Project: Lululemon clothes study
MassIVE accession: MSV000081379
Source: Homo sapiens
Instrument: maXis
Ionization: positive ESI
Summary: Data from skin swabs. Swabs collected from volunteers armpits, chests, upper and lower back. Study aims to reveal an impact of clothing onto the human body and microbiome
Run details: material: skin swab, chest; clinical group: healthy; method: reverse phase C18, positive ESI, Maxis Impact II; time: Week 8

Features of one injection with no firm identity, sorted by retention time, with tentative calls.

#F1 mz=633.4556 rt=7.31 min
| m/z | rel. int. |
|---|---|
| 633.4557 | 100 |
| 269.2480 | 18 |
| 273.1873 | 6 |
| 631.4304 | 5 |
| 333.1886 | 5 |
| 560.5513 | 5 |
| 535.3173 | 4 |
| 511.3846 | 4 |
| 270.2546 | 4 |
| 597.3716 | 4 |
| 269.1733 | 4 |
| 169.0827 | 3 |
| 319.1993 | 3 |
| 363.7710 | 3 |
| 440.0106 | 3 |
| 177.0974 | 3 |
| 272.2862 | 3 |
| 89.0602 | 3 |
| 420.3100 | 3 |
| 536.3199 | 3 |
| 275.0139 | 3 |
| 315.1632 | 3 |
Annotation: Best ion formula, uncertain: C32H66NaO10+. This ion alone may not settle the call.
Fragment ions: 89.0602 C4H9O2+ | 169.0827 C7H14NaO3+ | 269.2480 C17H33O2+ | 273.1873 C18H25O2+ | 315.1632 C12H27O9+ | 511.3846 C26H55O9+ loss of C6H11NaO | 633.4557 C32H66NaO10+ precursor

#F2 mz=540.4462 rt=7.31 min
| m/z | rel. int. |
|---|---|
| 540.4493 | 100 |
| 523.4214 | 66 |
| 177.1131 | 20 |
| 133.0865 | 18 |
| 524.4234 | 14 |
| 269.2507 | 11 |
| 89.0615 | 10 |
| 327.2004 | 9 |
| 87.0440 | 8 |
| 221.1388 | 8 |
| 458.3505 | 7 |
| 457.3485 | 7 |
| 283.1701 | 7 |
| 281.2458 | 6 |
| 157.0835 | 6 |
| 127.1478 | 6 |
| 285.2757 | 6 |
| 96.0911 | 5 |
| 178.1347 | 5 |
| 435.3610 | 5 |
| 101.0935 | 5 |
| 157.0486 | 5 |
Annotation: Best ion formula, uncertain: C28H62NO8+.
Fragment ions: 87.0440 C4H7O2+ | 127.1478 C9H19+ | 157.0486 C7H9O4+ | 269.2507 C17H33O2+ | 281.2458 C18H33O2+ | 285.2757 C18H37O2+ | 327.2004 C14H31O8+ | 523.4214 C28H59O8+ loss of NH3 | 540.4493 C28H62NO8+ precursor
Structure candidates for C28H58O8 [M+NH4]+, most likely first: CCCCCCCCCCCCCCOCCOCCOCCOCCOCCOCCOCCO, p=0.45 | something else, p=0.55

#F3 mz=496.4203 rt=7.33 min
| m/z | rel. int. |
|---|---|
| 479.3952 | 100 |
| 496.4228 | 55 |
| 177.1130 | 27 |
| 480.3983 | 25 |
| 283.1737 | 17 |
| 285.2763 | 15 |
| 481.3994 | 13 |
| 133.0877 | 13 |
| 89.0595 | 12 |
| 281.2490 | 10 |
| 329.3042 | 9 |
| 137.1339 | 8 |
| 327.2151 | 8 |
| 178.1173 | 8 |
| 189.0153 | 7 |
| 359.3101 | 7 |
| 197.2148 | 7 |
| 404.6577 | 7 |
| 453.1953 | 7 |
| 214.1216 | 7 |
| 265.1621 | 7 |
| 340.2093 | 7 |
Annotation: Likely formula C26H54O7 ([M+NH4]+, ion C26H58NO7+). This scan alone may not settle the call.
Fragment ions: 137.1339 C10H17+ | 265.1621 C12H25O6+ | 283.1737 C12H27O7+ | 479.3952 C26H55O7+ loss of NH3 | 496.4228 C26H58NO7+ precursor
Structure candidates for C26H54O7 [M+NH4]+, most likely first: 3,6,9,12,15,18-Hexaoxadotriacontan-1-ol, CCCCCCCCCCCCCCOCCOCCOCCOCCOCCOCCO, p=0.30 | something else, p=0.70

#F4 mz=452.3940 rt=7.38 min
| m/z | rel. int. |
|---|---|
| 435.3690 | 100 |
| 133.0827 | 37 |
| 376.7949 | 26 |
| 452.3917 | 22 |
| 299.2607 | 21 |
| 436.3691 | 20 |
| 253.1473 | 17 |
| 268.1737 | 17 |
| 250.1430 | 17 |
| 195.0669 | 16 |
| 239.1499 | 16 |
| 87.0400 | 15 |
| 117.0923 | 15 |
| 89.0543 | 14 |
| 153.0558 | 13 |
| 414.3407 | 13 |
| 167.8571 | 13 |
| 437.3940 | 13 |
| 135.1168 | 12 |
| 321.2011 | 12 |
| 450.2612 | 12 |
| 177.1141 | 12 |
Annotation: Ion formula C24H54NO6+; adduct and structure open. This scan alone may not settle the call. Much of the strong signal is not assigned to this ion.

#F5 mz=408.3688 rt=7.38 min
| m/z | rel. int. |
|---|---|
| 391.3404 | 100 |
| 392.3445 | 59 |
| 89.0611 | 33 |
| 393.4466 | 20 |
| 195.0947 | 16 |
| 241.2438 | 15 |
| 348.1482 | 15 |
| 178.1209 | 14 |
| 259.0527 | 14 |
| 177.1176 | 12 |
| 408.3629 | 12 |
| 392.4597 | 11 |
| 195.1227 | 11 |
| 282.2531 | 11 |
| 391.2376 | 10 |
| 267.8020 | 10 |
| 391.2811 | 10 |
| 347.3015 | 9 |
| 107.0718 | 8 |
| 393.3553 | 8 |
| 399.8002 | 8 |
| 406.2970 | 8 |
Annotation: Best ion formula, uncertain: C22H50NO5+. This ion alone may not settle the call.

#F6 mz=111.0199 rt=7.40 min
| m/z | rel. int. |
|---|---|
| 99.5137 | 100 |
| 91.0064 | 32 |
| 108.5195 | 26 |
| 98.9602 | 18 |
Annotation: Best ion formula, uncertain: C2H8O3P+. Much of the strong signal is not assigned to this ion.

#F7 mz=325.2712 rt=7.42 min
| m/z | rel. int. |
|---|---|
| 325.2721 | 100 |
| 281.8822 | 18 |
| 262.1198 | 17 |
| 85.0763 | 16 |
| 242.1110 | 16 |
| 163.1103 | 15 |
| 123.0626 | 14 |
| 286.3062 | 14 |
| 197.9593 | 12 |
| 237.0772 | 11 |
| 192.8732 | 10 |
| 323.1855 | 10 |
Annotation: Ion formula C18H38NaO3+; adduct and structure open. This ion alone may not settle the call. Much of the strong signal is not assigned to this ion.

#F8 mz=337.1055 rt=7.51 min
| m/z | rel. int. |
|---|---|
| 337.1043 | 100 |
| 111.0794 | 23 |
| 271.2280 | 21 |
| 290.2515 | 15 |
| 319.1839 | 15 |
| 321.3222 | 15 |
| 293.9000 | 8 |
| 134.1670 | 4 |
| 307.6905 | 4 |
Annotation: Best ion formula, uncertain: C18H18NaO5+. This ion alone may not settle the call.
